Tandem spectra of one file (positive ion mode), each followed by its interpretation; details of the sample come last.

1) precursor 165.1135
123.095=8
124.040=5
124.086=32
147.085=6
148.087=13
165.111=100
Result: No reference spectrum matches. Tentative formulas, best first: C8H13N4+ 0.89. If right, neutral C8H12N4, [M+H]+. If C8H13N4+: main product ions: 148.087 C8H10N3+, 124.086 C6H10N3+. Losses from the precursor: NH3 to 148.087. Retention 8.4 min.

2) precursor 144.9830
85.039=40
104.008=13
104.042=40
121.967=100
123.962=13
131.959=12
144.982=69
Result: Tentative composition C5H2N2NaS+. This scan alone may not settle the call. Some main peaks are unassigned, so the spectrum may be mixed. Retention 8.5 min.

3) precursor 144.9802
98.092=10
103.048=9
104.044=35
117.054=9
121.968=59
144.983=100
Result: Tentative composition C2H7ClO3P+. This scan alone may not settle the call. Retention 8.6 min.

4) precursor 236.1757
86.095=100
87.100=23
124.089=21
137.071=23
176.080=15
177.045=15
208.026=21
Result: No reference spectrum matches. Tentative formulas, best first: C13H22N3O+ 0.28. By mass alone: 86.095 C5H12N+. Commonly read as 86.095 (leucine or isoleucine immonium), though other structures fit. Retention 8.7 min.

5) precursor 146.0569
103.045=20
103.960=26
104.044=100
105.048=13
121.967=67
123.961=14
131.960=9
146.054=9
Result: Tentative composition C4H8N3O3+. Retention 9.0 min.

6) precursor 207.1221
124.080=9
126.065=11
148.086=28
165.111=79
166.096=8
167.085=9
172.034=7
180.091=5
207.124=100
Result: Tentative composition C10H15N4O+. This scan alone may not settle the call. Retention 9.0 min.

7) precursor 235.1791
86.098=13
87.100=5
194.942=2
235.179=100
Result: Composition C14H23N2O+; not identified further. This scan alone may not settle the call. Retention 9.0 min.

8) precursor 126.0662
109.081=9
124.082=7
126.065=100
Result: Tentative composition C5H8N3O+. This scan alone may not settle the call. Retention 9.1 min.

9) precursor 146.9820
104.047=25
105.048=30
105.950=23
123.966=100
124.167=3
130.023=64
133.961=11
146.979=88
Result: Likely inorganic or metal-containing ion. This scan alone may not settle the call. Retention 9.2 min.

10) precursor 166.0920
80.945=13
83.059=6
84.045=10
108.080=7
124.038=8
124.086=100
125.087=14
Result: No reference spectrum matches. No confident formula. Retention 9.2 min.

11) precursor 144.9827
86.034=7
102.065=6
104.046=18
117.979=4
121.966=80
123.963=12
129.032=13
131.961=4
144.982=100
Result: Tentative composition C5H2N2NaS+. This scan alone may not settle the call. Some main peaks are unassigned, so the spectrum may be mixed. Retention 9.2 min.

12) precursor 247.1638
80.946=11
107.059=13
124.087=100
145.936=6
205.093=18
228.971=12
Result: The ion at 124.087 would be the monomer if this is a proton-bound dimer. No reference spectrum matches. Tentative formulas, best first: C11H23N2O4+ 0.15. Retention 9.3 min.

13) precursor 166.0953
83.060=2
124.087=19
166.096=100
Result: Tentative composition C6H13N3NaO+. Retention 9.3 min.
Peak formulas, by exact mass: 83.060 C4H7N2+ | 124.087 C6H10N3+ | 166.096 C6H13N3NaO+ (precursor)

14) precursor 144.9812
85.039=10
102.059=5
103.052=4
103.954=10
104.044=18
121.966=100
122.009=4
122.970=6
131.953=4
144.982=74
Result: Tentative composition C2H7ClO3P+. This scan alone may not settle the call. Some main peaks are unassigned, so the spectrum may be mixed. Retention 9.4 min.

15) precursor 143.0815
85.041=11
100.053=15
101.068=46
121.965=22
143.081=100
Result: Tentative composition C6H11N2O2+. This scan alone may not settle the call. Retention 9.4 min.

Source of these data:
Acquired on: maXis
Sample metadata: run type: blank
Dataset: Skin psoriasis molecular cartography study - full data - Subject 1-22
Tags: Skin, Psoriasis
